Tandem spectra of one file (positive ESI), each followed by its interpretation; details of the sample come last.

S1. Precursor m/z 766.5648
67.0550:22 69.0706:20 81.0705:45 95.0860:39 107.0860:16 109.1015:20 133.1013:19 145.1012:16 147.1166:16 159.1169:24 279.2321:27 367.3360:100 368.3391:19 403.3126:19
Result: Low-mass fragments fit 159.1169 C12H15+, 145.1012 C11H13+, 133.1013 C10H13+, 109.1015 C8H13+, 107.0860 C8H11+, 95.0860 C7H11+, 81.0705 C6H9+, 69.0706 C5H9+, 67.0550 C5H7+. Eluted at 11.9 min.

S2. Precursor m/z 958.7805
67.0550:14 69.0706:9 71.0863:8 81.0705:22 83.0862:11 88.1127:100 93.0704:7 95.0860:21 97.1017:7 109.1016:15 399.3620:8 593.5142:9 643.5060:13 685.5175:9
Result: Low-mass fragments fit 109.1016 C8H13+, 97.1017 C7H13+, 95.0860 C7H11+, 93.0704 C7H9+, 88.1127 C5H14N+, 83.0862 C6H11+, 81.0705 C6H9+, 71.0863 C5H11+, 69.0706 C5H9+, 67.0550 C5H7+. Eluted at 12.0 min.

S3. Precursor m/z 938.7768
67.0550:79[C5H7+] 69.0706:40[C5H9+] 79.0550:49[C6H7+] 81.0706:100[C6H9+] 83.0862:29[C6H11+] 88.1126:33[C5H14N+] 91.0548:47[C7H7+] 93.0704:50[C7H9+] 95.0861:90[C7H11+] 105.0703:36[C8H9+] 107.0861:34[C8H11+] 109.1016:46[C8H13+] 119.0858:29[C9H11+] 121.1016:34[C9H13+]
Result: Ion formula probably C57H105NNaO7+. Another ion of the same compound would help confirm this. Eluted at 12.0 min.

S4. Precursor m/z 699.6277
69.0706:11[C5H9+] 81.0705:37[C6H9+] 83.0862:14[C6H11+] 95.0860:26[C7H11+] 107.0859:13[C8H11+] 109.1016:25[C8H13+] 121.1013:14[C9H13+] 135.1169:21[C10H15+] 147.1168:35[C11H15+] 149.1324:11[C11H17+] 161.1324:27[C12H17+] 175.1481:13[C13H19+] 369.3515:100[C27H45+] 370.3548:17
Result: Ion formula probably C46H83O4+. Eluted at 12.0 min.

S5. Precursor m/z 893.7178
67.0550:10[C5H7+] 71.0863:5[C5H11+] 74.0972:5 81.0705:14[C6H9+] 83.0861:5[C6H11+] 93.0704:6[C7H9+] 95.0860:13[C7H11+] 109.1015:6[C8H13+] 319.2244:17[C18H32NaO3+] 367.3351:6 399.3621:11 613.4813:9 637.4797:9[C39H66NaO5+] 893.7201:100[C55H98NaO7+ (precursor)]
Result: Ion formula probably C55H98NaO7+. Eluted at 12.0 min.

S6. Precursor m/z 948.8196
67.0550:76[C5H7+] 69.0706:55[C5H9+] 79.0549:33[C6H7+] 81.0705:100[C6H9+] 83.0862:49[C6H11+] 93.0704:39[C7H9+] 95.0860:97[C7H11+] 97.1016:28[C7H13+] 109.1016:52[C8H13+] 121.1014:32[C9H13+] 601.5195:45[C39H69O4+] 603.5344:39[C39H71O4+] 617.5134:85[C39H69O5+] 619.5292:41[C39H71O5+]
Result: Ion formula probably C58H110NO8+. A better scan would help confirm this. Eluted at 11.9 min.

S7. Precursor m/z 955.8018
67.0550:60[C5H7+] 69.0706:46[C5H9+] 71.0864:29[C5H11+] 79.0549:25[C6H7+] 81.0705:99[C6H9+] 83.0861:40[C6H11+] 88.1127:42[C5H14N+] 93.0704:34[C7H9+] 95.0861:100[C7H11+] 97.1017:32[C7H13+] 109.1016:51[C8H13+] 121.1014:28[C9H13+] 399.3628:28[C28H47O+] 577.5205:33
Result: Ion formula probably C59H107N2O7+. Another ion of the same compound would help confirm this. Eluted at 12.0 min.

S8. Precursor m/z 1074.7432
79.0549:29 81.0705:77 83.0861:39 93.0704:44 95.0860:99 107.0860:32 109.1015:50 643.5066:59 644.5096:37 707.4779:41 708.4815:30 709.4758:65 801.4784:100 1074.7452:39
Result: Low-mass fragments fit 109.1015 C8H13+, 107.0860 C8H11+, 95.0860 C7H11+, 93.0704 C7H9+, 83.0861 C6H11+, 81.0705 C6H9+, 79.0549 C6H7+. Eluted at 11.9 min.

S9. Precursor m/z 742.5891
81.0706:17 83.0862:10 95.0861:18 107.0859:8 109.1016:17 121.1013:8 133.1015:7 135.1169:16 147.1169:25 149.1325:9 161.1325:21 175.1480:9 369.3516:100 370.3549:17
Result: Low-mass fragments fit 161.1325 C12H17+, 149.1325 C11H17+, 147.1169 C11H15+, 135.1169 C10H15+, 133.1015 C10H13+, 121.1013 C9H13+, 109.1016 C8H13+, 107.0859 C8H11+, 95.0861 C7H11+, 83.0862 C6H11+, 81.0706 C6H9+. Eluted at 11.9 min.

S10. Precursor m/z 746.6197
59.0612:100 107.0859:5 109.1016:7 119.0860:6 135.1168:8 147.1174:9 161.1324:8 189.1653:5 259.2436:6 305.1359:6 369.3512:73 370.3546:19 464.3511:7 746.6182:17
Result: Low-mass fragments fit 161.1324 C12H17+, 147.1174 C11H15+, 135.1168 C10H15+, 119.0860 C9H11+, 109.1016 C8H13+, 107.0859 C8H11+, 59.0612 C2H7N2+. Eluted at 11.9 min.

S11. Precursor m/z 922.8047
67.0550:58[C5H7+] 69.0706:48[C5H9+] 71.0861:29[C5H11+] 79.0549:26[C6H7+] 81.0705:90[C6H9+] 83.0861:50[C6H11+] 93.0703:33[C7H9+] 95.0860:100[C7H11+] 109.1015:47[C8H13+] 121.1014:30[C9H13+] 577.5191:88[C37H69O4+] 591.4977:50[C37H67O5+] 617.5137:81 887.7708:27[C56H103O7+ loss of H2O + NH3]
Result: C56H108NO8+; most likely C56H104O8 as [M+NH4]+. No structure assigned. Eluted at 12.0 min.

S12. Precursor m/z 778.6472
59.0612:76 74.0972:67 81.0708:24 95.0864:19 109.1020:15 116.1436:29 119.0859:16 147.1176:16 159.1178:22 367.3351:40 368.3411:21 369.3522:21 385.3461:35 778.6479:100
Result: Low-mass fragments fit 159.1178 C12H15+, 147.1176 C11H15+, 119.0859 C9H11+, 116.1436 C7H18N+, 109.1020 C8H13+, 95.0864 C7H11+, 81.0708 C6H9+, 74.0972 C4H12N+, 59.0612 C2H7N2+. Eluted at 11.9 min.

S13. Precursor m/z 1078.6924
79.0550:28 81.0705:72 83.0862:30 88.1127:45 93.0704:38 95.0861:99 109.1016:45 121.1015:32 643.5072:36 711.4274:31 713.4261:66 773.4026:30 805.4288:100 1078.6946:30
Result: Low-mass fragments fit 121.1015 C9H13+, 109.1016 C8H13+, 95.0861 C7H11+, 93.0704 C7H9+, 88.1127 C5H14N+, 83.0862 C6H11+, 81.0705 C6H9+, 79.0550 C6H7+. Eluted at 12.0 min.

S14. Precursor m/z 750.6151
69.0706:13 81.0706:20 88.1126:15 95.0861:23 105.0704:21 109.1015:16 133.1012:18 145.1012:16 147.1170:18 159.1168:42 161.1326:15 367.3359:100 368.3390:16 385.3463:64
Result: Low-mass fragments fit 161.1326 C12H17+, 159.1168 C12H15+, 147.1170 C11H15+, 145.1012 C11H13+, 133.1012 C10H13+, 109.1015 C8H13+, 105.0704 C8H9+, 95.0861 C7H11+, 88.1126 C5H14N+, 81.0706 C6H9+, 69.0706 C5H9+. Formula candidates: C52H80NO2+ 0.10. Eluted at 11.9 min.

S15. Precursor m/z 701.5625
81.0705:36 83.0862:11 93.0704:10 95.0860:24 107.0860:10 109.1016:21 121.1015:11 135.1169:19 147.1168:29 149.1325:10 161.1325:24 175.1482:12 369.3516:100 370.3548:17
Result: Low-mass fragments fit 161.1325 C12H17+, 149.1325 C11H17+, 147.1168 C11H15+, 135.1169 C10H15+, 121.1015 C9H13+, 109.1016 C8H13+, 107.0860 C8H11+, 95.0860 C7H11+, 93.0704 C7H9+, 83.0862 C6H11+, 81.0705 C6H9+. Eluted at 11.9 min.

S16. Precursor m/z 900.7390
67.0550:56[C5H7+] 69.0706:38[C5H9+] 71.0863:44[C5H11+] 81.0705:78[C6H9+] 83.0862:37[C6H11+] 85.1018:30[C6H13+] 93.0705:23[C7H9+] 95.0861:79[C7H11+] 109.1015:45[C8H13+] 313.2738:67[C19H37O3+] 549.4876:29[C35H65O4+] 551.5038:68[C35H67O4+] 627.4752:100[C43H63O3+] 628.4774:27
Result: Ion formula probably C59H98NO5+. Another ion of the same compound would help confirm this. Eluted at 12.0 min.

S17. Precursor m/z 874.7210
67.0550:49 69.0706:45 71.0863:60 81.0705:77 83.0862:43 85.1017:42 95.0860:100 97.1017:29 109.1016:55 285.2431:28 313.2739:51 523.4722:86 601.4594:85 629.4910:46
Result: Low-mass fragments fit 109.1016 C8H13+, 97.1017 C7H13+, 95.0860 C7H11+, 85.1017 C6H13+, 83.0862 C6H11+, 81.0705 C6H9+, 71.0863 C5H11+, 69.0706 C5H9+, 67.0550 C5H7+. Eluted at 12.0 min.

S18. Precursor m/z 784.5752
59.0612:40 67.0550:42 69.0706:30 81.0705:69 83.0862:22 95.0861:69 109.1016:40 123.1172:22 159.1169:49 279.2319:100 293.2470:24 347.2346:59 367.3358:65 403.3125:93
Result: Low-mass fragments fit 159.1169 C12H15+, 123.1172 C9H15+, 109.1016 C8H13+, 95.0861 C7H11+, 83.0862 C6H11+, 81.0705 C6H9+, 69.0706 C5H9+, 67.0550 C5H7+, 59.0612 C2H7N2+. Eluted at 11.9 min.

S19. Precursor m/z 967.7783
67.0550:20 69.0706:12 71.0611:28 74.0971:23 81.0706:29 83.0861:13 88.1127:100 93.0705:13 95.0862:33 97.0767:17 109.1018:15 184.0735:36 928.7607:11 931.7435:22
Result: Low-mass fragments fit 109.1018 C8H13+, 97.0767 C5H9N2+, 95.0862 C7H11+, 93.0705 C7H9+, 88.1127 C5H14N+, 83.0861 C6H11+, 81.0706 C6H9+, 74.0971 C4H12N+, 71.0611 C3H7N2+, 69.0706 C5H9+, 67.0550 C5H7+. Eluted at 12.0 min.

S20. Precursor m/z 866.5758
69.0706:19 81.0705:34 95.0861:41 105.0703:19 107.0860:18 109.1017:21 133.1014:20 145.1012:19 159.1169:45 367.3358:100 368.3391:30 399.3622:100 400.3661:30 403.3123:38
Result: Low-mass fragments fit 159.1169 C12H15+, 145.1012 C11H13+, 133.1014 C10H13+, 109.1017 C8H13+, 107.0860 C8H11+, 105.0703 C8H9+, 95.0861 C7H11+, 81.0705 C6H9+, 69.0706 C5H9+. Eluted at 12.0 min.

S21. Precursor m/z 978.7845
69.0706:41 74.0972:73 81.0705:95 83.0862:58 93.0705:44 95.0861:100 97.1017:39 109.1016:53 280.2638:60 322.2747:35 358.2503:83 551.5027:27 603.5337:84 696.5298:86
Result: Low-mass fragments fit 109.1016 C8H13+, 97.1017 C7H13+, 95.0861 C7H11+, 93.0705 C7H9+, 83.0862 C6H11+, 81.0705 C6H9+, 74.0972 C4H12N+, 69.0706 C5H9+. Eluted at 12.0 min.

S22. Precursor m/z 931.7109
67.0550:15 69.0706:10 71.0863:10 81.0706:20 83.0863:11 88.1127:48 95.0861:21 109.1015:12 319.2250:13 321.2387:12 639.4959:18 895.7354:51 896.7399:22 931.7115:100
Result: Neutral losses: HCl to 895.7354. Low-mass fragments fit 109.1015 C8H13+, 95.0861 C7H11+, 88.1127 C5H14N+, 83.0863 C6H11+, 81.0706 C6H9+, 71.0863 C5H11+, 69.0706 C5H9+, 67.0550 C5H7+. Eluted at 12.0 min.

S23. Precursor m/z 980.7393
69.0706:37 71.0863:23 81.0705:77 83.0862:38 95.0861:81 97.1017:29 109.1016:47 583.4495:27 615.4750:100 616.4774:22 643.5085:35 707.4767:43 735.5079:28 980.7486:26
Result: Low-mass fragments fit 109.1016 C8H13+, 97.1017 C7H13+, 95.0861 C7H11+, 83.0862 C6H11+, 81.0705 C6H9+, 71.0863 C5H11+, 69.0706 C5H9+. Eluted at 12.0 min.

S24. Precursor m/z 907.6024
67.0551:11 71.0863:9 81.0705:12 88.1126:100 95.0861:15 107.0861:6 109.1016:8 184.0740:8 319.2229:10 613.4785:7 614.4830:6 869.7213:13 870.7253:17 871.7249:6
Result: Low-mass fragments fit 109.1016 C8H13+, 107.0861 C8H11+, 95.0861 C7H11+, 88.1126 C5H14N+, 81.0705 C6H9+, 71.0863 C5H11+, 67.0551 C5H7+. Eluted at 12.0 min.

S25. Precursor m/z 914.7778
67.0550:79[C5H7+] 69.0706:39[C5H9+] 79.0549:34[C6H7+] 81.0706:100[C6H9+] 83.0862:29[C6H11+] 93.0704:40[C7H9+] 95.0861:90[C7H11+] 107.0860:26[C8H11+] 109.1016:39[C8H13+] 121.1014:28[C9H13+] 599.5033:52[C39H67O4+] 601.5193:72[C39H69O4+] 615.4982:58[C39H67O5+] 617.5137:78[C39H69O5+]
Result: C57H104NO7+; most likely C57H100O7 as [M+NH4]+. No structure assigned. Class: Glycerolipids. Eluted at 12.0 min.

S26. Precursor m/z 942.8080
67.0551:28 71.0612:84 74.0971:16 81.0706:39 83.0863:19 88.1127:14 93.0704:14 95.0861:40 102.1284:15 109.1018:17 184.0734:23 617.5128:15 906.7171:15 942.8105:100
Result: Low-mass fragments fit 109.1018 C8H13+, 102.1284 C6H16N+, 95.0861 C7H11+, 93.0704 C7H9+, 88.1127 C5H14N+, 83.0863 C6H11+, 81.0706 C6H9+, 74.0971 C4H12N+, 71.0612 C3H7N2+, 67.0551 C5H7+. Eluted at 12.0 min.

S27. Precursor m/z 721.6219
59.0612:100[C2H7N2+] 81.0706:6[C6H9+] 83.0862:4[C6H11+] 95.0861:8[C7H11+] 109.1017:6[C8H13+] 121.1015:3 135.1169:8[C10H15+] 147.1169:10[C11H15+] 161.1324:8[C12H17+] 162.1360:3 175.1480:4 369.3516:33[C27H45+] 370.3549:24 371.3582:7
Result: Ion formula probably C47H81N2O3+. Another ion of the same compound would help confirm this. Eluted at 12.0 min.

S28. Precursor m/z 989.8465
69.0706:36[C5H9+] 79.0549:53[C6H7+] 81.0705:100[C6H9+] 83.0861:38[C6H11+] 88.1127:42[C5H14N+] 91.0547:46[C7H7+] 93.0701:50[C7H9+] 95.0861:89[C7H11+] 105.0705:32[C8H9+] 107.0860:32[C8H11+] 109.1014:46[C8H13+] 133.1017:31[C10H13+] 399.3617:50 953.7679:35
Result: Ion formula probably C60H113N2O8+. Another ion of the same compound would help confirm this. Eluted at 11.9 min.

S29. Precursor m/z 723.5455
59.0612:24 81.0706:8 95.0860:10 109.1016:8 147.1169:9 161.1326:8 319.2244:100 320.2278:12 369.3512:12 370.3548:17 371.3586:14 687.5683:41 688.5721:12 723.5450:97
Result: Neutral losses: HCl to 687.5683. Low-mass fragments fit 161.1326 C12H17+, 147.1169 C11H15+, 109.1016 C8H13+, 95.0860 C7H11+, 81.0706 C6H9+, 59.0612 C2H7N2+. Eluted at 11.9 min.

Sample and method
Species: Homo sapiens
Material: plasma
Extract: chloroform/methanol (2:1)
Study: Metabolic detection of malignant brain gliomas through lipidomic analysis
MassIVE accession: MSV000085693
